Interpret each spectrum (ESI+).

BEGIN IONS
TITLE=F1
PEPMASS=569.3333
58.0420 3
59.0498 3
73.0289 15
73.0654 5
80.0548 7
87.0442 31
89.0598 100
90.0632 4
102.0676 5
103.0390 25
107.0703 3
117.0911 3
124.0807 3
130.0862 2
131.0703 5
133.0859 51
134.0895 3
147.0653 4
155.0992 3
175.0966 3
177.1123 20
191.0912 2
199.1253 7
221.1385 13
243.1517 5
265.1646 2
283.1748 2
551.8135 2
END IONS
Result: Small ions: 131.0703 C6H11O3+, 103.0390 C4H7O3+, 89.0598 C4H9O2+, 87.0442 C4H7O2+, 73.0289 C3H5O2+. Possible markers: 89.0598 (polyethylene glycol unit). No confident formula. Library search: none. The spectrum may be mixed. It comes off at 9.0 min. CE 30.

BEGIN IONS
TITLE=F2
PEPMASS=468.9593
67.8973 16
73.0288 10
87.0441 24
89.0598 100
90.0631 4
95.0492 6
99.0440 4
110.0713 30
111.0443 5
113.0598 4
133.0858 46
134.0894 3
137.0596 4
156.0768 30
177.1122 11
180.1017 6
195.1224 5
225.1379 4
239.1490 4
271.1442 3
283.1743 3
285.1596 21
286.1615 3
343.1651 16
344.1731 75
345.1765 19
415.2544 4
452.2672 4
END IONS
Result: Small ions: 156.0768 C6H10N3O2+, 111.0443 C6H7O2+, 110.0713 C5H8N3+, 95.0492 C6H7O+, 89.0598 C4H9O2+, 87.0441 C4H7O2+, 73.0288 C3H5O2+. Possible markers: 110.0713 (histidine immonium), 89.0598 (polyethylene glycol unit). No confident formula. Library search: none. The spectrum may be mixed. It comes off at 8.6 min. CE 30.

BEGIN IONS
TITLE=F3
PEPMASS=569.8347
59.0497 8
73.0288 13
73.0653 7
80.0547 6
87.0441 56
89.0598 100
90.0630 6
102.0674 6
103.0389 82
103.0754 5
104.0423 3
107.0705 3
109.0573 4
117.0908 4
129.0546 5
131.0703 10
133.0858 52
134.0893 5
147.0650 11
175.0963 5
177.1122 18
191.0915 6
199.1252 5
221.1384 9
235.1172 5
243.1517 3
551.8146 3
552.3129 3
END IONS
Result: Small ions: 131.0703 C6H11O3+, 103.0754 C5H11O2+, 103.0389 C4H7O3+, 89.0598 C4H9O2+, 87.0441 C4H7O2+, 73.0653 C4H9O+, 73.0288 C3H5O2+, 59.0497 C3H7O+. Possible markers: 89.0598 (polyethylene glycol unit). No confident formula. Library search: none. The spectrum may be mixed. It comes off at 9.0 min. CE 30.

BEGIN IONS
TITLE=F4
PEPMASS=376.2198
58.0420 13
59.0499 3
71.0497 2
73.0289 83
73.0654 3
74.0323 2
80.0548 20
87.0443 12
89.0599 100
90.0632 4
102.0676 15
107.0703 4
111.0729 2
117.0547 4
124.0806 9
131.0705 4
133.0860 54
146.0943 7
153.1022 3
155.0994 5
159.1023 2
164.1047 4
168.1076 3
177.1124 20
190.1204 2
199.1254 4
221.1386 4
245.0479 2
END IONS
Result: Small ions: 89.0599 C4H9O2+, 87.0443 C4H7O2+, 73.0289 C3H5O2+. Possible markers: 89.0599 (polyethylene glycol unit). No confident formula. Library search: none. It comes off at 8.7 min. CE 30.

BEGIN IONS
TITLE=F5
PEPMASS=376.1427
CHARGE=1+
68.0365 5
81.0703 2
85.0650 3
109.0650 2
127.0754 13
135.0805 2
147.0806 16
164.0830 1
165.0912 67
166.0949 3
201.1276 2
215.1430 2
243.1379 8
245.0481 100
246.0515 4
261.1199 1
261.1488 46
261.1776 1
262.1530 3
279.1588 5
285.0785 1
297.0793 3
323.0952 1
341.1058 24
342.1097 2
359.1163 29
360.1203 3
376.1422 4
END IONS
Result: Tentatively Cc1c(C)c2c(c(C)c1OS(=O)(=O)O)CCC(C)(CCC(=O)O)O2 (C16H22O7S, [M+NH4]+). Confidence 0.54. It comes off at 9.1 min. CE 30.
Peaks:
- 376.1422 = precursor
- 359.1163 = C16H23O7S+ (loss of NH3)
- 341.1058 = C16H21O6S+ (loss of H2O + NH3)
- 279.1588 = C16H23O4+ (loss of H3NO3S)
- 245.0481 = C10H13O5S+ (loss of C6H13NO2)
- 165.0912 = C10H13O2+
- 147.0806 = C10H11O+
- 127.0754 = C7H11O2+
Structure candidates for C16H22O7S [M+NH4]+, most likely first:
- 0.54 Cc1c(C)c2c(c(C)c1OS(=O)(=O)O)CCC(C)(CCC(=O)O)O2
- 0.14 Cc1c(C)c(OS(=O)(=O)O)c(C)c(CCC2(C)CCC(=O)O2)c1O
- 0.32 not listed

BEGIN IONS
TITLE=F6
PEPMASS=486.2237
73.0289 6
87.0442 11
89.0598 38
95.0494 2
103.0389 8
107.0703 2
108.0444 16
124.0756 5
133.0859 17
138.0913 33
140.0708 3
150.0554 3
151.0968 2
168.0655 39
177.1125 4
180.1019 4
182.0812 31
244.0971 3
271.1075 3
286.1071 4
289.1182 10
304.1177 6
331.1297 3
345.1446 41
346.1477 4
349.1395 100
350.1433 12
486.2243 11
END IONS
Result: Candidate ion formulas, none certain: C25H32N3O7+ (93% of fragment height). If right, neutral C25H31N3O7, [M+H]+. Under C25H32N3O7+: main product ions: 349.1395 C17H21N2O6+, 345.1446 C18H21N2O5+, 304.1177 C16H18NO5+, 289.1182 C15H17N2O4+, 286.1071 C16H16NO4+, 182.0812 C9H12NO3+, 168.0655 C8H10NO3+, 138.0913 C8H12NO+, 124.0756 C7H10NO+, 108.0444 C6H6NO+, 103.0389 C4H7O3+, 87.0442 C4H7O2+, 73.0289 C3H5O2+. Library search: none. It comes off at 8.8 min. CE 30.

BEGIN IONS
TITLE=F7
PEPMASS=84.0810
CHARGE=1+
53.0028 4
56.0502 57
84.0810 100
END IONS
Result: Ion formula probably C5H10N+. Confidence 0.72. It comes off at 9.0 min. CE 30.
Peaks:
- 84.0810 = precursor
- 56.0502 = C3H6N+ (loss of C2H4)

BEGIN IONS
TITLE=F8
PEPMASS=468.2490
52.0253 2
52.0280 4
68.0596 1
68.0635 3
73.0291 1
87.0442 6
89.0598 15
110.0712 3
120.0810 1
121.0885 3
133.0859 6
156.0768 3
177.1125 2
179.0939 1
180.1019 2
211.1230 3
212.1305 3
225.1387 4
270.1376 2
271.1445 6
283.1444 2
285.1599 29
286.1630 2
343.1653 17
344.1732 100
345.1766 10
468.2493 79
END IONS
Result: Candidate ion formulas, none certain: C26H34N3O5+ (83% of fragment height). If right, neutral C26H33N3O5, [M+H]+. Under C26H34N3O5+: fragment formulas: 343.1653 C19H23N2O4+, 285.1599 C17H21N2O2+, 271.1445 C16H19N2O2+, 225.1387 C15H17N2+, 87.0442 C4H7O2+. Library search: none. It comes off at 8.6 min. CE 30.

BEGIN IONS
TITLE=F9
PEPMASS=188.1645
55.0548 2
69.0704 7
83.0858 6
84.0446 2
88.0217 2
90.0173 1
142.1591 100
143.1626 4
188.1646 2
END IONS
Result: Tentatively 2-Aminodecanoic acid, CCCCCCCCC(N)C(=O)O (C10H21NO2, [M+H]+). Likely class: Carboxylic acids and derivatives. Confidence 0.68. It comes off at 8.8 min. CE 30.
Peaks:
- 188.1646 = precursor
- 142.1591 = C9H20N+ (loss of CH2O2)
- 83.0858 = C6H11+ (loss of C4H11NO2)
- 69.0704 = C5H9+ (loss of C5H13NO2)
Structure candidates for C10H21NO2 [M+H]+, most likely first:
- 0.68 2-Aminodecanoic acid, CCCCCCCCC(N)C(=O)O
- 0.03 2-amino-8-methylnonanoic acid, CC(C)CCCCCC(N)C(=O)O
- 0.29 not listed

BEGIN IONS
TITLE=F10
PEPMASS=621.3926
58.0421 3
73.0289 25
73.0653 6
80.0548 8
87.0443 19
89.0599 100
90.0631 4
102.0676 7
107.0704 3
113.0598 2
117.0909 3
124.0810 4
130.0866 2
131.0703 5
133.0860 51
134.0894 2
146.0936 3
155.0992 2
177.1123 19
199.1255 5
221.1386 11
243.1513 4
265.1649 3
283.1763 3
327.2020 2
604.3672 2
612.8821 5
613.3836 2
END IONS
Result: Likely multiply charged ion. This ion alone may not settle the call. Confidence 0.90. It comes off at 9.1 min. CE 30.

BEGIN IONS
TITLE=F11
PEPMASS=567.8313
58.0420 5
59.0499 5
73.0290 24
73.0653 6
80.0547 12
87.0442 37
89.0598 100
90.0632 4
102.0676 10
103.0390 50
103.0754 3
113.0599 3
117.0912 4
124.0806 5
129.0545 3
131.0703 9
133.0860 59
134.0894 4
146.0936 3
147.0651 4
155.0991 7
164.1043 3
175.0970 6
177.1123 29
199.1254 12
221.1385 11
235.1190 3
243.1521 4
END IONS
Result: Small ions: 131.0703 C6H11O3+, 103.0390 C4H7O3+, 89.0598 C4H9O2+, 87.0442 C4H7O2+, 73.0653 C4H9O+, 73.0290 C3H5O2+. Possible markers: 89.0598 (polyethylene glycol unit). No confident formula. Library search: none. The spectrum may be mixed. It comes off at 9.1 min. CE 30.

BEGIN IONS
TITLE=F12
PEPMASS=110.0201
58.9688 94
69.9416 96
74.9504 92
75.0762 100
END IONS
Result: Likely inorganic or metal-containing ion. Confidence 0.65. It comes off at 9.1 min. CE 30.

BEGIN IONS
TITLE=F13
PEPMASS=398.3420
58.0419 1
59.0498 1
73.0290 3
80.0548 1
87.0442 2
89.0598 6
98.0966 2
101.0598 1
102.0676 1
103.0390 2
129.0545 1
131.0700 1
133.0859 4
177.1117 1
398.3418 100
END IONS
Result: Small ions: 129.0545 C6H9O3+, 103.0390 C4H7O3+, 101.0598 C5H9O2+, 98.0966 C6H12N+, 89.0598 C4H9O2+, 87.0442 C4H7O2+, 73.0290 C3H5O2+, 59.0498 C3H7O+. Possible markers: 89.0598 (polyethylene glycol unit). No confident formula. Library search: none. It comes off at 9.2 min. CE 30.

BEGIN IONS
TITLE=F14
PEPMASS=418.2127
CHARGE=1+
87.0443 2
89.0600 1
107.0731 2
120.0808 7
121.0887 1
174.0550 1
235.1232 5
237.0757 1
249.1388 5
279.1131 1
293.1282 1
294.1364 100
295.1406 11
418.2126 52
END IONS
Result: Candidate ion formulas, none certain: C25H28N3O3+ (85% of fragment height). If right, neutral C25H27N3O3, [M+H]+. Under C25H28N3O3+: main product ions: 249.1388 C17H17N2+, 235.1232 C16H15N2+, 120.0808 C8H10N+. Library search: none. It comes off at 9.0 min. CE 30.

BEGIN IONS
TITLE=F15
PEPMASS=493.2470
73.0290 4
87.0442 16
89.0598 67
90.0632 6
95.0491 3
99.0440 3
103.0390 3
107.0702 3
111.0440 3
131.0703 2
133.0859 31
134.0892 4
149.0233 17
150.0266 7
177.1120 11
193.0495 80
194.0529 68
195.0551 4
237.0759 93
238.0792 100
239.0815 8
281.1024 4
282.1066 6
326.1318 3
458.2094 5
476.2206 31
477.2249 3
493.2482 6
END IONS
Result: Likely formula C22H34O11 ([M+NH4]+, ion C22H38NO11+). Likely class: Benzene and substituted derivatives. The selected precursor is its M+1 isotope peak. Confidence 0.90. It comes off at 8.8 min. CE 30.

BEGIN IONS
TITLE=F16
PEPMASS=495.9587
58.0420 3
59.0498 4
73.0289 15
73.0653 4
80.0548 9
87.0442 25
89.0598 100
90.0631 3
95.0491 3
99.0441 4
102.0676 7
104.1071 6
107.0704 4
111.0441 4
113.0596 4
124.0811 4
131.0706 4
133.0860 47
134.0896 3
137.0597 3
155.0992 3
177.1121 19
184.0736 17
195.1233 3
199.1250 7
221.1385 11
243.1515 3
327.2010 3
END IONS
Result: Small ions: 104.1071 C5H14NO+, 89.0598 C4H9O2+, 87.0442 C4H7O2+, 73.0289 C3H5O2+. Possible markers: 89.0598 (polyethylene glycol unit). No confident formula. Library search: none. The spectrum may be mixed. It comes off at 8.9 min. CE 30.

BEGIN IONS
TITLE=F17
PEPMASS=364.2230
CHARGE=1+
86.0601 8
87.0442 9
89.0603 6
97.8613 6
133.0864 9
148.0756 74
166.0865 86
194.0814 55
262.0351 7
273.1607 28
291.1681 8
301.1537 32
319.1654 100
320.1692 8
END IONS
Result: Losses from the precursor: C2H7N to 319.1654, C3H9NO2 to 273.1607. Candidate ion formulas, none certain: C19H30N3O4+ (84% of fragment height). If right, neutral C19H29N3O4, [M+H]+. Under C19H30N3O4+: fragment formulas: 319.1654 C17H23N2O4+, 301.1537 C17H21N2O3+, 273.1607 C16H21N2O2+, 194.0814 C10H12NO3+, 166.0865 C9H12NO2+, 148.0756 C9H10NO+, 87.0442 C4H7O2+, 86.0601 C4H8NO+. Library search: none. It comes off at 8.8 min. CE 30.

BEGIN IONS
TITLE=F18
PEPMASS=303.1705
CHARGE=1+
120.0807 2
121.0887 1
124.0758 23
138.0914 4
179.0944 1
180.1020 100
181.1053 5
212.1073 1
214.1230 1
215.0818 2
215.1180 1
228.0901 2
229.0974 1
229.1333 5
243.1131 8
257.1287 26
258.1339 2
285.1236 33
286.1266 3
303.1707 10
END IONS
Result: Ion formula probably C17H23N2O3+. Confidence 0.75. It comes off at 9.0 min. CE 30.
Peaks:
- 303.1707 = precursor
- 257.1287 = C15H17N2O2+ (loss of C2H6O)
- 243.1131 = C14H15N2O2+ (loss of C3H8O)
- 229.1333 = C14H17N2O+ (loss of C3H6O2)
- 180.1020 = C10H14NO2+ (loss of C7H9NO)
- 138.0914 = C8H12NO+ (loss of C9H11NO2)
- 124.0758 = C7H10NO+ (loss of C10H13NO2)

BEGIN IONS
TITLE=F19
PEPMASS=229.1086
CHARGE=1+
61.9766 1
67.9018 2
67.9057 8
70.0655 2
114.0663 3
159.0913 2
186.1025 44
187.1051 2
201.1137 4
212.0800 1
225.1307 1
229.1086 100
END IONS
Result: Likely formula C12H12N4O ([M+H]+, ion C12H13N4O+). Confidence 0.70. It comes off at 9.0 min. CE 30.
Peaks:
- 229.1086 = precursor
- 201.1137 = C11H13N4+ (loss of CO)
- 186.1025 = C11H12N3+ (loss of HNCO)
- 159.0913 = C10H11N2+ (loss of C2H2N2O)
- 114.0663 = C4H8N3O+ (loss of C8H5N)
- 70.0655 = C4H8N+ (loss of C8H5N3O)
Structure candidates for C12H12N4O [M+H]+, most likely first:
- 0.39 CC1(C)CC2(C)OC(=N)C1(C#N)C2(C#N)C#N
- 0.61 not listed

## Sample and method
MS platform: Thermo Scientific Q Exactive Plus
Accession: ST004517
